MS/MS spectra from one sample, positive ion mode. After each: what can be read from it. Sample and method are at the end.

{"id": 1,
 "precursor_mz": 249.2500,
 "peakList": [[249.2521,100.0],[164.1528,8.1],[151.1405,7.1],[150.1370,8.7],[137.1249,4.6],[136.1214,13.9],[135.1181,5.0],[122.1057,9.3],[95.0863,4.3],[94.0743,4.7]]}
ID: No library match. No confident formula. Retention time: 32.4 min.

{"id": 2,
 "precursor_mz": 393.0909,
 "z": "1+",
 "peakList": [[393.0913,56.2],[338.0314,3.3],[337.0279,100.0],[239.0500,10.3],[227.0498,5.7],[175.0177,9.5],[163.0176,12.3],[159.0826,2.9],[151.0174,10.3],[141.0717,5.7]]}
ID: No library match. No confident formula. Mass differences fit C4H8 to 337.0279. Low-mass fragments fit 141.0717 C11H9+. Retention time: 31.3 min.

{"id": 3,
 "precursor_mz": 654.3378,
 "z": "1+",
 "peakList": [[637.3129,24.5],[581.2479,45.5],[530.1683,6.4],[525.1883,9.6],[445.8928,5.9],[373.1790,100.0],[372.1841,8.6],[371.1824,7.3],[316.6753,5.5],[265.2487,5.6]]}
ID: Tentative composition C33H54NO8P2+. The call may need more than this one scan. Retention time: 32.5 min.

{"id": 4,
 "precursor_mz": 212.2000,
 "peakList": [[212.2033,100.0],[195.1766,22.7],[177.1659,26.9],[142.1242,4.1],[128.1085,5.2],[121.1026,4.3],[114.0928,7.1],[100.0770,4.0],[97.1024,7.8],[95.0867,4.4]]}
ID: C13H26NO+; most likely C13H25NO as [M+H]+. No structure assigned. Retention time: 32.0 min.
Peaks:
m/z 212.2033 precursor
m/z 195.1766 C13H23O+ (loss of NH3)
m/z 177.1659 C13H21+ (loss of H2O + NH3)
m/z 142.1242 C8H16NO+ (loss of C5H10)
m/z 128.1085 C7H14NO+ (loss of C6H12)
m/z 114.0928 C6H12NO+ (loss of C7H14)
m/z 100.0770 C5H10NO+
m/z 97.1024 C7H13+
m/z 95.0867 C7H11+

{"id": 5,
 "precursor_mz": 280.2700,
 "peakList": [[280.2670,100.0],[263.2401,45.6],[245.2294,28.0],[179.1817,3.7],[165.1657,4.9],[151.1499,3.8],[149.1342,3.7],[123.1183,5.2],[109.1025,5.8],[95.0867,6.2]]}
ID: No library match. No confident formula. Retention time: 31.8 min.

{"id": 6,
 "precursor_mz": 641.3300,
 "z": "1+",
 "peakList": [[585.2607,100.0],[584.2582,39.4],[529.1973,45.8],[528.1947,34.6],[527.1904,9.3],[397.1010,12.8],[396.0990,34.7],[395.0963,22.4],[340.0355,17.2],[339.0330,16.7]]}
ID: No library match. Formula candidates: C39H49N2O2S2+ 0.14. Retention time: 31.4 min.

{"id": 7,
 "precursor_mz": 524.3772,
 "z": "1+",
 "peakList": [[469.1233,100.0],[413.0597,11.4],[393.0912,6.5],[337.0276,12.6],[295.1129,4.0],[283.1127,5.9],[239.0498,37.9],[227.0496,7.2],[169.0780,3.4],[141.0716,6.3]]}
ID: The ion is C26H55NO7P+. Much of the strong signal is not assigned to this ion. Retention time: 31.6 min.

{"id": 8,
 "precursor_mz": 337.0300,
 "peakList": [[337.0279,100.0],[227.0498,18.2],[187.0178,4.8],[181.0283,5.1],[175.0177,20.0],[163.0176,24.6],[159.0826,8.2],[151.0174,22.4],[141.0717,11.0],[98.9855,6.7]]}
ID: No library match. No confident formula. Retention time: 31.2 min.

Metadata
Organism or sample type: Mus musculus
Acquired on: LTQ Orbitrap Velos
Preparation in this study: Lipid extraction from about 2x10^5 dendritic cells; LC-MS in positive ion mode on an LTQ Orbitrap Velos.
Material: dendritic cells
Time: 24 h
Method: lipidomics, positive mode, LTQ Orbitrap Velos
Treatment: mock inoculum
Project: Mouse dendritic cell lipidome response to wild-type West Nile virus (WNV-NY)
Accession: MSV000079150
